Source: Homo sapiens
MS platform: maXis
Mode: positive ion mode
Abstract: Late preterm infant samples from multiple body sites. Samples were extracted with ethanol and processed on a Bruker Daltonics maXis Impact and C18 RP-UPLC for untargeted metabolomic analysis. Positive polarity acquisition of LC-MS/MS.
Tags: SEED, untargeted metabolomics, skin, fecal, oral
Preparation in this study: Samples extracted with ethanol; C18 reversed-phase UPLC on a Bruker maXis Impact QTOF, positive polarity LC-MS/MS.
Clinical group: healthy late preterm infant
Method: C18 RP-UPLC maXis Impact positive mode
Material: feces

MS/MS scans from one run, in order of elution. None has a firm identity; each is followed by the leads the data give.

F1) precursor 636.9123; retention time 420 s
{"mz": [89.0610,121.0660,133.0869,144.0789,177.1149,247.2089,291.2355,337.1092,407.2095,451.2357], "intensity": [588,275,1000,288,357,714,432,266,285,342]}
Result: By mass alone: 89.0610 C4H9O2+. Possible markers: 89.0610 (polyethylene glycol unit). No confident formula. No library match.

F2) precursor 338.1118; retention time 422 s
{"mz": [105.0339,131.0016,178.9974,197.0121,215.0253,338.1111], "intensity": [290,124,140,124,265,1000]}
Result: Best ion formula, uncertain: C18H18NaO5+. The selected precursor is its M+1 isotope peak.

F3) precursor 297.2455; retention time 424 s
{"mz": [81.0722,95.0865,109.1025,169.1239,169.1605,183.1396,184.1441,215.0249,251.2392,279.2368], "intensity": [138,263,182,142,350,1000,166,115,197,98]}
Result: C18H33O3+; most likely C18H32O3 as [M+H]+. No structure assigned.
Assigned peaks: 95.0865 C7H11+ | 109.1025 C8H13+ | 169.1239 C10H17O2+ | 169.1605 C11H21O+ | 183.1396 C11H19O2+ | 251.2392 C17H31O+

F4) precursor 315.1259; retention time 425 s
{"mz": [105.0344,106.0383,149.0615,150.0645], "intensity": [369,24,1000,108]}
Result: [M+H]+ of C18H18O5; probably Diethylene glycol dibenzoate, O=C(OCCOCCOC(=O)c1ccccc1)c1ccccc1 or a near isomer.
Assigned peaks: 105.0344 C7H5O+ | 149.0615 C9H9O2+
Structure candidates for C18H18O5 [M+H]+, most likely first: Diethylene glycol dibenzoate, O=C(OCCOCCOC(=O)c1ccccc1)c1ccccc1: 45% | something else: 55%

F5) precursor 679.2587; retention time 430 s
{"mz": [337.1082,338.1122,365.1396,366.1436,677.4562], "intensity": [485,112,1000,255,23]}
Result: Candidate ion formulas, none certain: C33H43O15+ 0.47; C31H44NaO15+ 0.10. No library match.

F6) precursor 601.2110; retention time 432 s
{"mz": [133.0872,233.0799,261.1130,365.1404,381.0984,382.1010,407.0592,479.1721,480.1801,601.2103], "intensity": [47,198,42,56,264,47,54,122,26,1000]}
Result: No confident formula. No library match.

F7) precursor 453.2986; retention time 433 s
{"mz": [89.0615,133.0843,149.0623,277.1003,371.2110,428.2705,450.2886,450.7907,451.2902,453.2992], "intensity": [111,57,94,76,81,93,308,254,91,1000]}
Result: Best ion formula, uncertain: C27H42NaO4+. This ion alone may not settle the call.

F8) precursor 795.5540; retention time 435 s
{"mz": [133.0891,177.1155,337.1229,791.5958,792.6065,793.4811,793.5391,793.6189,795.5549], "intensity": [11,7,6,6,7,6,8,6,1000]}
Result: Best ion formula, uncertain: C39H80NaO14+. This ion alone may not settle the call.

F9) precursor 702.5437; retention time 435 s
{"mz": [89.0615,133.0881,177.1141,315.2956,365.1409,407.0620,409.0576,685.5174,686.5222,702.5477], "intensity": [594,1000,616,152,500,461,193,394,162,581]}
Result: Precursor loses NH3 to 685.5174. By mass alone: 89.0615 C4H9O2+. Possible markers: 89.0615 (polyethylene glycol unit). No confident formula. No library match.

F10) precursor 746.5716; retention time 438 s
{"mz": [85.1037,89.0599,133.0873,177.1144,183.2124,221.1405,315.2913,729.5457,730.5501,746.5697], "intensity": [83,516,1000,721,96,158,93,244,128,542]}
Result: Best ion formula, uncertain: C37H80NO13+. A better scan would help confirm this.
Assigned peaks: 89.0599 C4H9O2+ | 133.0873 C6H13O3+ | 177.1144 C8H17O4+ | 183.2124 C13H27+ | 221.1405 C10H21O5+ | 315.2913 C19H39O3+ | 729.5457 C37H77O13+ | 746.5697 C37H80NO13+ (precursor)
Structure candidates for C37H76O13 [M+NH4]+, most likely first: CCCCCCCCCCCCCOCCOCCOCCOCCOCCOCCOCCOCCOCCOCCOCCOCCO: 28% | something else: 72%

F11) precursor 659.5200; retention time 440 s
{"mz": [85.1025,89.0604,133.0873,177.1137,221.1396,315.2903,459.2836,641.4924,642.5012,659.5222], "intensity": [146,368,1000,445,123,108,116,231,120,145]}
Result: By mass alone: 89.0604 C4H9O2+, 85.1025 C6H13+. Possible markers: 89.0604 (polyethylene glycol unit). Candidate ion formulas, none certain: C36H71N2O8+ 0.08. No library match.

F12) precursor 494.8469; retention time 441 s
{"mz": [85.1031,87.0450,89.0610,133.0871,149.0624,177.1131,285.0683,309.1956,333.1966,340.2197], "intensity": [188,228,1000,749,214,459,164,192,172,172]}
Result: By mass alone: 89.0610 C4H9O2+, 87.0450 C4H7O2+, 85.1031 C6H13+. Possible markers: 89.0610 (polyethylene glycol unit). No confident formula. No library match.

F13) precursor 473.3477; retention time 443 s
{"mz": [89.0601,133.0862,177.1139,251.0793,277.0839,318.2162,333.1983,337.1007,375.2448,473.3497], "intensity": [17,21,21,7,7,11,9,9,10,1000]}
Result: Best ion formula, uncertain: C26H49O7+.
Structure candidates for C26H48O7 [M+H]+, most likely first: 2,2-dicyclohexyl-1,4,7,10,13,16,19-heptaoxacyclohenicosane, C1CCC(C2(C3CCCCC3)COCCOCCOCCOCCOCCOCCO2)CC1: 48% | something else: 52%

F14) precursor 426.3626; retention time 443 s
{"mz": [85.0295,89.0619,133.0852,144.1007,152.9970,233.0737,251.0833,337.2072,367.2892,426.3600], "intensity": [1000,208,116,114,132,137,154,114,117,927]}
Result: Ion formula C25H48NO4+; adduct and structure open. Likely class: Fatty Acyls. A better scan would help confirm this.
Assigned peaks: 85.0295 C4H5O2+ | 144.1007 C7H14NO2+ | 367.2892 C22H39O4+ | 426.3600 C25H48NO4+ (precursor)

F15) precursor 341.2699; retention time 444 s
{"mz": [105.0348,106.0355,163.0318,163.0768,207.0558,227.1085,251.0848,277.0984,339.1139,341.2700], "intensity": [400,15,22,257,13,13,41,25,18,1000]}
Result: Candidate ion formulas, none certain: C20H37O4+ 0.67. The first would be C20H36O4 as [M+H]+. Assuming C20H37O4+: peaks explained: 163.0768 C10H11O2+, 105.0348 C7H5O+. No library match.

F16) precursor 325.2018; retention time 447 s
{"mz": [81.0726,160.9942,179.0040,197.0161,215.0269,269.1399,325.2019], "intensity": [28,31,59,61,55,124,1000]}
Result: Ion formula C16H30NaO5+; adduct and structure open. This ion alone may not settle the call.

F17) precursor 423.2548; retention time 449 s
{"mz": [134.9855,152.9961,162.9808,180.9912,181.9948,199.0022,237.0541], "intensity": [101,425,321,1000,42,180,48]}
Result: [M+H]+ of C20H39O7P; best candidate, uncertain: dibutyl 2-dibutoxyphosphorylbutanedioate, CCCCOC(=O)CC(C(=O)OCCCC)P(=O)(OCCCC)OCCCC. A better scan would help confirm this.
Assigned peaks: 134.9855 C3H4O4P+ | 152.9961 C3H6O5P+ | 162.9808 C4H4O5P+ | 180.9912 C4H6O6P+ | 237.0541 C8H14O6P+
Structure candidates for C20H39O7P [M+H]+, most likely first: dibutyl 2-dibutoxyphosphorylbutanedioate, CCCCOC(=O)CC(C(=O)OCCCC)P(=O)(OCCCC)OCCCC: 52% | something else: 48%

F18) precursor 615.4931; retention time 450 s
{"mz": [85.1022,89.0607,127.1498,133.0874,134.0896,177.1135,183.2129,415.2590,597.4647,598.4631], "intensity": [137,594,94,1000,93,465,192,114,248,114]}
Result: Precursor loses NH3 to 598.4631. By mass alone: 127.1498 C9H19+, 89.0607 C4H9O2+, 85.1022 C6H13+. Possible markers: 89.0607 (polyethylene glycol unit). Candidate ion formulas, none certain: C34H67N2O7+ 0.37. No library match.

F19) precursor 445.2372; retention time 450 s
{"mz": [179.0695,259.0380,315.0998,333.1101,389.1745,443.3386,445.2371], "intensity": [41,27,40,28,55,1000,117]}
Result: Best ion formula, uncertain: C20H39NaO7P+. A better scan would help confirm this. Much of the strong signal is not assigned to this ion.

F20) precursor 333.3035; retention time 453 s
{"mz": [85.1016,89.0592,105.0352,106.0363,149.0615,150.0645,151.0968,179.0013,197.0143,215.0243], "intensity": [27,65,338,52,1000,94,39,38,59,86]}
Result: Best ion formula, uncertain: C19H41O4+. A better scan would help confirm this. Much of the strong signal is not assigned to this ion.

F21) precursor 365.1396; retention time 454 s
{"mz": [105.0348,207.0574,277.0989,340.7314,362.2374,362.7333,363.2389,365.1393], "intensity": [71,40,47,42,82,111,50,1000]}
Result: Best ion formula, uncertain: C20H22NaO5+. A better scan would help confirm this.

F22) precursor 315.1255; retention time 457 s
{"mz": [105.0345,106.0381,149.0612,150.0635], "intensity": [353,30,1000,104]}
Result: [M+H]+ of C18H18O5; probably Diethylene glycol dibenzoate, O=C(OCCOCCOC(=O)c1ccccc1)c1ccccc1 or a near isomer.
Assigned peaks: 105.0345 C7H5O+ | 149.0612 C9H9O2+
Structure candidates for C18H18O5 [M+H]+, most likely first: Diethylene glycol dibenzoate, O=C(OCCOCCOC(=O)c1ccccc1)c1ccccc1: 45% | something else: 55%

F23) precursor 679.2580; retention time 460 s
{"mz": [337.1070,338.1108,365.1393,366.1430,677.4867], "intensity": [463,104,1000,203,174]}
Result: Candidate ion formulas, none certain: C33H43O15+ 0.23; C40H39O10+ 0.13. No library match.

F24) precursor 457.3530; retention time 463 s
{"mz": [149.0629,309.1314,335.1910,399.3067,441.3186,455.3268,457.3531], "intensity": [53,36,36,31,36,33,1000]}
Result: Best ion formula, uncertain: C24H50NaO6+. This ion alone may not settle the call.

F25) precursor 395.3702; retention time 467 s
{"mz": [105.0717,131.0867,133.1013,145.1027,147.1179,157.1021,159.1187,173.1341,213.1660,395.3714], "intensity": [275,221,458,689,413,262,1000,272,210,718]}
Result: C29H47+; most likely C29H50O2 as [M+H-2H2O]+. No structure assigned. Likely class: Steroids and steroid derivatives.
Assigned peaks: 105.0717 C8H9+ | 131.0867 C10H11+ | 133.1013 C10H13+ | 145.1027 C11H13+ | 147.1179 C11H15+ | 157.1021 C12H13+ | 159.1187 C12H15+ | 173.1341 C13H17+ | 213.1660 C16H21+ | 395.3714 C29H47+ (precursor)

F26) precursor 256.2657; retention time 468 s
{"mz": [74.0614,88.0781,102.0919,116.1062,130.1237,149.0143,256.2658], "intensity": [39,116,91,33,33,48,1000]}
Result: Ion formula C16H34NO+; adduct and structure open. Likely class: Fatty Acyls.
Assigned peaks: 74.0614 C3H8NO+ | 102.0919 C5H12NO+ | 116.1062 C6H14NO+ | 130.1237 C7H16NO+ | 256.2658 C16H34NO+ (precursor)

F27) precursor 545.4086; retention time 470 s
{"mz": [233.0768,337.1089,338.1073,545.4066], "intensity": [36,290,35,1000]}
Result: Best ion formula, uncertain: C28H58NaO8+. This ion alone may not settle the call.

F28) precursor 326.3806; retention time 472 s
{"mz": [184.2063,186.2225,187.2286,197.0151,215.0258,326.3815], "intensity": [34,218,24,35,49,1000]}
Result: [M]+ of C22H48N; a weak lead is Didecyl-dimethylammonium, CCCCCCCCCC[N+](C)(C)CCCCCCCCCC or something close to it. Likely class: Organonitrogen compounds.
Assigned peaks: 184.2063 C12H26N+ | 186.2225 C12H28N+ | 326.3815 C22H48N+ (precursor)
Structure candidates for C22H48N [M]+, most likely first: Didecyl-dimethylammonium, CCCCCCCCCC[N+](C)(C)CCCCCCCCCC: 58% | decyl-dimethyl-(8-methylnonyl)azanium, CCCCCCCCCC[N+](C)(C)CCCCCCCC(C)C: 4% | something else: 38%

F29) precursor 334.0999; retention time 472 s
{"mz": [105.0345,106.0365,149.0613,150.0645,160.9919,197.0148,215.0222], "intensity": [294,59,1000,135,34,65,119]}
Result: No confident formula. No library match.

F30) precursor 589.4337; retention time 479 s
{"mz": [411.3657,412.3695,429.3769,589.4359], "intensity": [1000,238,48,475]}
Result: Best ion formula, uncertain: C30H62NaO9+. This ion alone may not settle the call.
Assigned peaks: 429.3769 C29H49O2+ | 589.4359 C30H62NaO9+ (precursor)
